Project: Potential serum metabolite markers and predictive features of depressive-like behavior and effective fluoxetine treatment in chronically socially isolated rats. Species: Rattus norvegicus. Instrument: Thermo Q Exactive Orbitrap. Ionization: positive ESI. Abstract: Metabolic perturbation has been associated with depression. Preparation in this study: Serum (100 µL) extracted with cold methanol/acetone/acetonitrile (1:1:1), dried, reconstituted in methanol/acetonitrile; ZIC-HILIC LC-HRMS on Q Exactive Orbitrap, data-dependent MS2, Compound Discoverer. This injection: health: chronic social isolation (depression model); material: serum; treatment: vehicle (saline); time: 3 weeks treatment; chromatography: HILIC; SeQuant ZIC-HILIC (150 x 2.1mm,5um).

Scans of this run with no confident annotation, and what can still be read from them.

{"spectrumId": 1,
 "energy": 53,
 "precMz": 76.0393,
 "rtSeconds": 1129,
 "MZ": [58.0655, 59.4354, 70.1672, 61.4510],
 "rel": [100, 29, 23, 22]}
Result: Composition C2H6NO2+; not identified further. A better scan would help confirm this. Some main peaks are unassigned, so the spectrum may be mixed.

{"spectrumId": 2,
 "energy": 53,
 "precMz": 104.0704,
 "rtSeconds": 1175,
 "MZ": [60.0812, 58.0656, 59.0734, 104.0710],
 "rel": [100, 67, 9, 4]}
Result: Likely formula C4H9NO2 ([M+H]+, ion C4H10NO2+). The spectrum may be mixed.
Peaks:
  58.0656: C3H8N+ loss of CH2O2
  60.0812: C3H10N+ loss of CO2
  104.0710: C4H10NO2+ precursor

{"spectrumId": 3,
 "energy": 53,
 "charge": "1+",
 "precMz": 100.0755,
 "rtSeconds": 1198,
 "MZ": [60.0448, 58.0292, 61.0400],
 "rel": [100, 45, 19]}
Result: Composition C5H10NO+; not identified further.
Peaks:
  58.0292: C2H4NO+ loss of C3H6
  60.0448: C2H6NO+ loss of C3H4

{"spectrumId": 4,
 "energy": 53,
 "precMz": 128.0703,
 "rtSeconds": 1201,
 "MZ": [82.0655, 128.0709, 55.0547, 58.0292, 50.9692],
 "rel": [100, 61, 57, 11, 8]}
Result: Likely formula C6H9NO2 ([M+H]+, ion C6H10NO2+).
Candidates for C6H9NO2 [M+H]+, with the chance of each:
  0.26 4-Methylene-proline, C=C1CNC(C(=O)O)C1
  0.13 2,3,4,5-tetrahydropyridine-2-carboxylic acid, O=C(O)C1CCCC=N1
  0.06 Baikiain, O=C(O)C1CC=CCN1
  0.55 something else
Peaks:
  55.0547: C4H7+ loss of C2H3NO2
  58.0292: C2H4NO+ loss of C4H6O
  82.0655: C5H8N+ loss of CH2O2
  128.0709: C6H10NO2+ precursor

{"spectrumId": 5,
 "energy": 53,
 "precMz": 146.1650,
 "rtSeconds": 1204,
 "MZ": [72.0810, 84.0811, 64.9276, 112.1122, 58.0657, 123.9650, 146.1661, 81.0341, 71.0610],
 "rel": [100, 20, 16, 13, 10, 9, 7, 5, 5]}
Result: Likely spermidine, NCCCCNCCCN (C7H19N3, [M+H]+). Likely class: Organonitrogen compounds.
Candidates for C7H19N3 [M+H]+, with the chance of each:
  0.81 spermidine, NCCCCNCCCN
  0.19 something else
Peaks:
  58.0657: C3H8N+ loss of C4H12N2
  71.0610: C3H7N2+ loss of C4H13N
  72.0810: C4H10N+ loss of C3H10N2
  146.1661: C7H20N3+ precursor

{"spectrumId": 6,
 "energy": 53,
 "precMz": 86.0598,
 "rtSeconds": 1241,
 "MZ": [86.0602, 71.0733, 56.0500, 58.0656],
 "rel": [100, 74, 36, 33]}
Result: Likely formula C4H7NO ([M+H]+, ion C4H8NO+). The spectrum may be mixed.

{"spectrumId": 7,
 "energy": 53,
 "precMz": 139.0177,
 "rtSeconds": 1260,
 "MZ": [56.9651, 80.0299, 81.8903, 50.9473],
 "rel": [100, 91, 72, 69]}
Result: Likely inorganic or metal-containing ion.

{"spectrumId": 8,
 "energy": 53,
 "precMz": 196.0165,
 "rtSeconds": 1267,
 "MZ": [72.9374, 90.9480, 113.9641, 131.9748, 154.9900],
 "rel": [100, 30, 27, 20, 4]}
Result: Likely inorganic or metal-containing ion.

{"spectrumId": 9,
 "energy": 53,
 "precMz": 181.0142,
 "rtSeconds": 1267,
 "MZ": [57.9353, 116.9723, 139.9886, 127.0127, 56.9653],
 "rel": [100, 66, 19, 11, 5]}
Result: Likely inorganic or metal-containing ion. The spectrum may be mixed.

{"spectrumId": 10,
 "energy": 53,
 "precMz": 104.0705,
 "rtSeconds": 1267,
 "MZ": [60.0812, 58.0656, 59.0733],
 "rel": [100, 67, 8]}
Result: Likely formula C4H9NO2 ([M+H]+, ion C4H10NO2+). The spectrum may be mixed.
Peaks:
  58.0656: C3H8N+ loss of CH2O2
  60.0812: C3H10N+ loss of CO2

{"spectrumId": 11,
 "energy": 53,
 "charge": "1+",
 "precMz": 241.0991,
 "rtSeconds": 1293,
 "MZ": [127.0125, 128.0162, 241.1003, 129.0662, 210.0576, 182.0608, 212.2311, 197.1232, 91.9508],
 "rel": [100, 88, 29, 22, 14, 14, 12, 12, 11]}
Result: Mass differences fit CH5N to 210.0576. No confident formula. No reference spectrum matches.

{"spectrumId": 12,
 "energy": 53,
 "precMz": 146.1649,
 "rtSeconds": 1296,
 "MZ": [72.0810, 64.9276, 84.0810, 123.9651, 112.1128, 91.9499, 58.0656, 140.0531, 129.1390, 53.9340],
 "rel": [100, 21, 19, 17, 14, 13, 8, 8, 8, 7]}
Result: Likely spermidine, NCCCCNCCCN (C7H19N3, [M+H]+).
Candidates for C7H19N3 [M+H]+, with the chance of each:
  0.81 spermidine, NCCCCNCCCN
  0.19 something else
Peaks:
  58.0656: C3H8N+ loss of C4H12N2
  72.0810: C4H10N+ loss of C3H10N2
  129.1390: C7H17N2+ loss of NH3

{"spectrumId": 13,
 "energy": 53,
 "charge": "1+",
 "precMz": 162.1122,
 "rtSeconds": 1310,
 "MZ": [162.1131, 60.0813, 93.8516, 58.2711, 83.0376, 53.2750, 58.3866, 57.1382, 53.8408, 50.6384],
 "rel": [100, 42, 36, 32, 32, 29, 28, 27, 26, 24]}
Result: Composition C7H16NO3+; not identified further. A better scan would help confirm this. Some main peaks are unassigned, so the spectrum may be mixed.

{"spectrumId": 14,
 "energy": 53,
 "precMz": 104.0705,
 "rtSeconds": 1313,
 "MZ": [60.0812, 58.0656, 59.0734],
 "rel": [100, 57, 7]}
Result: Likely formula C4H9NO2 ([M+H]+, ion C4H10NO2+). The spectrum may be mixed.
Peaks:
  58.0656: C3H8N+ loss of CH2O2
  60.0812: C3H10N+ loss of CO2

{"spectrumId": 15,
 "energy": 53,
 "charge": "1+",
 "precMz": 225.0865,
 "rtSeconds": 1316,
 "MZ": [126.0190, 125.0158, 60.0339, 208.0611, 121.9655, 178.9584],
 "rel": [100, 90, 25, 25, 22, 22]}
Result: Composition C12H15ClNO+; not identified further. What was isolated is the M+1 isotope of that ion.
